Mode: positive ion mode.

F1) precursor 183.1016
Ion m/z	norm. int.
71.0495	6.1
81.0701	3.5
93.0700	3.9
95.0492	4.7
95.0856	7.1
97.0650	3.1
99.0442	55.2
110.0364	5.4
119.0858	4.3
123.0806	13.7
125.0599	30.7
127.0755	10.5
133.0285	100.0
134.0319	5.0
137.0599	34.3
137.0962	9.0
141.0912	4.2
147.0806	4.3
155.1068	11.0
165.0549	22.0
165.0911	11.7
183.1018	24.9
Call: C10H15O3+; most likely C10H14O3 as [M+H]+. No structure assigned. Estimated probability 0.84. Eluted at 79 s.

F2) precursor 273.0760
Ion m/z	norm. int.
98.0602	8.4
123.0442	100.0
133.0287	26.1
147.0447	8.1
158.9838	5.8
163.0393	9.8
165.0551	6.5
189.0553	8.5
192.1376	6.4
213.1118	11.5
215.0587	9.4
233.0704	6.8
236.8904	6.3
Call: C15H13O5+; most likely C15H12O5 as [M+H]+. No structure assigned. Estimated probability 0.83. Eluted at 80 s.

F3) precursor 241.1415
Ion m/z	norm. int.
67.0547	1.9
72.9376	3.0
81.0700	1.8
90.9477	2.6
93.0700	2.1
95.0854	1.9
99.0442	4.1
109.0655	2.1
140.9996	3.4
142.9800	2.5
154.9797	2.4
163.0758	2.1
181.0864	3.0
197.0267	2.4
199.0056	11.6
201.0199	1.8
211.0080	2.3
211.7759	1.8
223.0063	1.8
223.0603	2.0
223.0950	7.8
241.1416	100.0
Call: Low-mass fragments fit 95.0854 C7H11+. Eluted at 86 s.

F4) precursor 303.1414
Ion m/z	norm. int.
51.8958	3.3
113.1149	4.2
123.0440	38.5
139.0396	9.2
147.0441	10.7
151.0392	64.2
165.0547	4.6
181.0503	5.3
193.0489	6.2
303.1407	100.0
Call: Candidate ion formulas, none certain: C12H24NaO7+ (80% of fragment height). Top candidate: [M+Na]+ of C12H24O7. Low-mass fragments fit 123.0440 C7H7O2+. Eluted at 86 s.

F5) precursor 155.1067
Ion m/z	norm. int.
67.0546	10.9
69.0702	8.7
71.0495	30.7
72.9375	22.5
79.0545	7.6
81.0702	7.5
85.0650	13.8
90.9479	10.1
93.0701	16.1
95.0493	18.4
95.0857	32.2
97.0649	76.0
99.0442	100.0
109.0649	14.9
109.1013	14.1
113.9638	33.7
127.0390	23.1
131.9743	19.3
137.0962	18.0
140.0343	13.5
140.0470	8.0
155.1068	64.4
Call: Assigned ions: 99.0442 C5H7O2+, 97.0649 C6H9O+, 95.0857 C7H11+, 71.0495 C4H7O+. C9H15O2+; most likely C9H14O2 as [M+H]+. No structure assigned. Estimated probability 0.86. Eluted at 87 s.

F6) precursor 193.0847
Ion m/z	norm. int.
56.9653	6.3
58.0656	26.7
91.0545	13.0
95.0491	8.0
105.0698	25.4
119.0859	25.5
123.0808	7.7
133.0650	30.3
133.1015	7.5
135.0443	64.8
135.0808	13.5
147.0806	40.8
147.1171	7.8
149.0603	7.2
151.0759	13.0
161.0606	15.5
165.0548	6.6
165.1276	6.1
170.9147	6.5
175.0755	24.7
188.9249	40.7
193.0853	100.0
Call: Neutral losses: H2O to 175.0755, C2H4 to 165.0548, CH2O2 to 147.0806, C2H4O2 to 133.0650. Low-mass fragments fit 151.0759 C9H11O2+, 135.0808 C9H11O+, 119.0859 C9H11+, 105.0698 C8H9+, 58.0656 C3H8N+. Eluted at 88 s.

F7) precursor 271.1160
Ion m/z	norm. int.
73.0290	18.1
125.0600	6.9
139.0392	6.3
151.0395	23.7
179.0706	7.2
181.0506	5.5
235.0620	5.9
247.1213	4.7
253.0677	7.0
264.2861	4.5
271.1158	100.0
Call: Low-mass fragments fit 139.0392 C7H7O3+, 125.0600 C7H9O2+, 73.0290 C3H5O2+. Eluted at 89 s.

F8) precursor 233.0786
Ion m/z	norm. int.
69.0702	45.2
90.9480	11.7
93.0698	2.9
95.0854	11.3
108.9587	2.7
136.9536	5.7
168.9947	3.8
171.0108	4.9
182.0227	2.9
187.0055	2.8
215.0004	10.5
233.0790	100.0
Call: C11H14NaO4+; most likely C11H14O4 as [M+Na]+. No structure assigned. This ion alone may not settle the call. Estimated probability 0.71. Eluted at 90 s.

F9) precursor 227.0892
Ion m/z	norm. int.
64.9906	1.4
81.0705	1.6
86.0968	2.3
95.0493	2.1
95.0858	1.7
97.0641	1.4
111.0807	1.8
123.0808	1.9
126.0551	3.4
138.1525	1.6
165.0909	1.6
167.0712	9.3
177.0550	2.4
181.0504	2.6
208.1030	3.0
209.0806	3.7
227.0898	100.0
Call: Low-mass fragments fit 111.0807 C7H11O+, 95.0858 C7H11+, 81.0705 C6H9+. Eluted at 90 s.

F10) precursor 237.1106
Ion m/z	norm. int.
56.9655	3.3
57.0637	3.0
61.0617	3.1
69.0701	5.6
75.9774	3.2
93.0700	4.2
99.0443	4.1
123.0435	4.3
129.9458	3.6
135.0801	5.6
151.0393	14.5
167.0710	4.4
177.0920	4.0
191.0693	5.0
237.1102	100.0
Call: Neutral losses: C2H6O to 191.0693. Low-mass fragments fit 167.0710 C9H11O3+, 99.0443 C5H7O2+, 93.0700 C7H9+, 69.0701 C5H9+. Eluted at 91 s.

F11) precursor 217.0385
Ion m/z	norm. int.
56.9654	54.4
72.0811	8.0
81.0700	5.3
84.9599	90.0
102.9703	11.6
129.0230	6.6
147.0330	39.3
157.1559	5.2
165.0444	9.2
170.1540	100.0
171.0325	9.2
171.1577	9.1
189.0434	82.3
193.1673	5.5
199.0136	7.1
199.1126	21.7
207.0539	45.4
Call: Reads as calcium adduct ion (CaC7H13O5+). Estimated probability 0.69. Eluted at 91 s.

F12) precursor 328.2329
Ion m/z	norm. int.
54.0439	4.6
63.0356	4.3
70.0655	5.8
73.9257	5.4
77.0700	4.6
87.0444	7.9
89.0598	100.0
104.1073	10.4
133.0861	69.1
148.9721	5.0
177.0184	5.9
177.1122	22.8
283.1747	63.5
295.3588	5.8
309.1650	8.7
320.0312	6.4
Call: Assigned ions: 283.1747 C12H27O7+, 177.1122 C8H17O4+, 89.0598 C4H9O2+, 87.0444 C4H7O2+. [M+NH4]+ of C14H30O7; best candidate, uncertain: CCOCCOCCOCCOCCOCCOCCO. Class: Organooxygen compounds. Estimated probability 0.60. Eluted at 92 s.
Candidates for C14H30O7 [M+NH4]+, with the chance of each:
CCOCCOCCOCCOCCOCCOCCO 60%
none of these 40%

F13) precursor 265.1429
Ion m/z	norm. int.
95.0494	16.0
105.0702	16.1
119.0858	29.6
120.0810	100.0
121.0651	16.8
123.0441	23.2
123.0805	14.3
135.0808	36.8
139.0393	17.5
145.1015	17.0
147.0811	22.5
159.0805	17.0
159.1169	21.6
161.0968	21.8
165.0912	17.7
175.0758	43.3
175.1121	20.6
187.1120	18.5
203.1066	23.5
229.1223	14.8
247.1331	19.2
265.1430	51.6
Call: Neutral losses: H2O to 247.1331, 2 H2O to 229.1223, C6H10O4 to 119.0858. Low-mass fragments fit 159.1169 C12H15+, 135.0808 C9H11O+, 123.0441 C7H7O2+, 120.0810 C8H10N+, 119.0858 C9H11+. Often a marker: 120.0810 (phenylalanine immonium); isomers are possible. Eluted at 93 s.

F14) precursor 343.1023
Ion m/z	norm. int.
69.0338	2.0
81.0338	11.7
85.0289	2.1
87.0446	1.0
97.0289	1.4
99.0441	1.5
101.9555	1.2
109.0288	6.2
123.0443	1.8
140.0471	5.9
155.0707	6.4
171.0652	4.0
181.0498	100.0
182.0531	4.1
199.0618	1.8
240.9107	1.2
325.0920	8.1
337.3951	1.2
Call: Fragments: 325.0920 C15H17O8+, 181.0498 C9H9O4+, 81.0338 C5H5O+. [M+H-H2O]+ of C15H20O10; a weak lead is COc1cc(C(=O)OCC2OC(O)C(O)C(O)C2O)cc(OC)c1O or something close to it. Class: Tannins. Estimated probability 0.52. Eluted at 93 s.
Candidates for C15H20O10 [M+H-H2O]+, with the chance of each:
COc1cc(C(=O)OCC2OC(O)C(O)C(O)C2O)cc(OC)c1O 36%
Benzoic acid + 1O, 2MeO, O-Hex, COc1cc(C(=O)OC2OC(CO)C(O)C(O)C2O)cc(OC)c1O 5%
none of these 59%

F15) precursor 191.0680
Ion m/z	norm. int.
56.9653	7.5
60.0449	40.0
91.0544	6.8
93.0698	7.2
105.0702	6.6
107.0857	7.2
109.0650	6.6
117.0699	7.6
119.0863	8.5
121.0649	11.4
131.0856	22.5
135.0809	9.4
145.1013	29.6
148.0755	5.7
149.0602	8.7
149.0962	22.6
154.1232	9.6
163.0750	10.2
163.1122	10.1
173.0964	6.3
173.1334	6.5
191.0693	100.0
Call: Best ion formula, uncertain: C9H12NaO3+. This ion alone may not settle the call. Eluted at 93 s.

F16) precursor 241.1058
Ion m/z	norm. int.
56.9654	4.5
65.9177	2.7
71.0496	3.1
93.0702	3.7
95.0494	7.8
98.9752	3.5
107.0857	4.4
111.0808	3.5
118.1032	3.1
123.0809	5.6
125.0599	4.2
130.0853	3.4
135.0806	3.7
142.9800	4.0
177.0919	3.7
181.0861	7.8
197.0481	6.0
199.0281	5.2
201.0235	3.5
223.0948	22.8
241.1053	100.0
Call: Candidate ion formulas, none certain: C11H14N4NaO+ (55% of fragment height). Neutral losses: H2O to 223.0948, C2H4O2 to 181.0861. Low-mass fragments fit 125.0599 C7H9O2+, 123.0809 C8H11O+, 107.0857 C8H11+, 95.0494 C6H7O+, 93.0702 C7H9+. Eluted at 94 s.

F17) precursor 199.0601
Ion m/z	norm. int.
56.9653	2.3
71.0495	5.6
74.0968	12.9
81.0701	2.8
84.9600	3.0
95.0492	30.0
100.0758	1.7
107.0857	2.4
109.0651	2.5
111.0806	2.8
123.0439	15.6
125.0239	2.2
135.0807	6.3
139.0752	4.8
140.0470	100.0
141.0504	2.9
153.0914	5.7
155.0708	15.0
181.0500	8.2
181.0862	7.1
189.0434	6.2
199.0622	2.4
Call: Fragments: 181.0500 C9H9O4+, 155.0708 C8H11O3+, 123.0439 C7H7O2+, 95.0492 C6H7O+. [M+H]+ of C9H10O5; a weak lead is Syringic acid, COc1cc(C(=O)O)cc(OC)c1O or something close to it. Class: Benzene and substituted derivatives. Estimated probability 0.66. Eluted at 94 s.
Candidates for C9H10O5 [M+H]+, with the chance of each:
Syringic acid, COc1cc(C(=O)O)cc(OC)c1O 34%
3-Hydroxy-4,5-dimethoxybenzoic acid, COc1cc(C(=O)O)cc(O)c1OC 19%
none of these 47%

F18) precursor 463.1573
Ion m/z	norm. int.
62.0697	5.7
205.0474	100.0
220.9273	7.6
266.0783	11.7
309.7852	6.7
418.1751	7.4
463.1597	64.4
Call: Best ion formula, uncertain: C21H28NaO10+. Estimated probability 0.74. Eluted at 97 s.

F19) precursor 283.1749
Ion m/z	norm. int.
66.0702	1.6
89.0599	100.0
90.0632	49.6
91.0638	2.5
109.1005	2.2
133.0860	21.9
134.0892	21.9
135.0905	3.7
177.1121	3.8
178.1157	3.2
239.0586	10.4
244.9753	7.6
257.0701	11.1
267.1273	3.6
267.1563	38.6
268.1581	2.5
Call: [M+H]+ of C12H26O7; a weak lead is Hexaethylene glycol, OCCOCCOCCOCCOCCOCCO or something close to it. Much of the strong signal is not assigned to this ion. Eluted at 99 s.

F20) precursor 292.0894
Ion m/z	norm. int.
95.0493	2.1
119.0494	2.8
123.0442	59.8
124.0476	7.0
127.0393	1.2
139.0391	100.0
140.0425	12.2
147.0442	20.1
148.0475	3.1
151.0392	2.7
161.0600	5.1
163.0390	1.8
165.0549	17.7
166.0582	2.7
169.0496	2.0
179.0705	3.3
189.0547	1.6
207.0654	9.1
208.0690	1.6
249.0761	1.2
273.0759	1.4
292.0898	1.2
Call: [M+H]+ of C15H14O6; best candidate, uncertain: epicatechin, Oc1cc(O)c2c(c1)OC(c1ccc(O)c(O)c1)C(O)C2. What was isolated is the M+1 isotope of that ion. Estimated probability 0.54. Eluted at 100 s.

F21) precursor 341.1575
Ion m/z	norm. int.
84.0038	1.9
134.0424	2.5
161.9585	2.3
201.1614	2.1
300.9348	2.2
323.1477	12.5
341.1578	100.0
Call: Best ion formula, uncertain: C15H26NaO7+. A better scan would help confirm this. Estimated probability 0.70. Eluted at 100 s.

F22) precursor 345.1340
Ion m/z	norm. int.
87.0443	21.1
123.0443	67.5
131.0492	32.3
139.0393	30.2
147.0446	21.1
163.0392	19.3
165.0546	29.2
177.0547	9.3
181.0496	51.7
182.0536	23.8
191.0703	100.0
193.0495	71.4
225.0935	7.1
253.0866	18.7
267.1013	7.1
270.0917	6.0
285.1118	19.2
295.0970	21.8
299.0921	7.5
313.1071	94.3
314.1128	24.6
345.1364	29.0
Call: Best ion formula, uncertain: C19H21O6+. A better scan would help confirm this. Estimated probability 0.87. Eluted at 100 s.

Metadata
Sample origin: Homo sapiens
Acquired on: Q Exactive
This injection: swab type: S3; method: C18 RP-UHPLC Q Exactive positive; material: feces; extract: 90% methanol
Title: Mass Spectrometric Assessment of Swabs Used for Sample Collection
Repository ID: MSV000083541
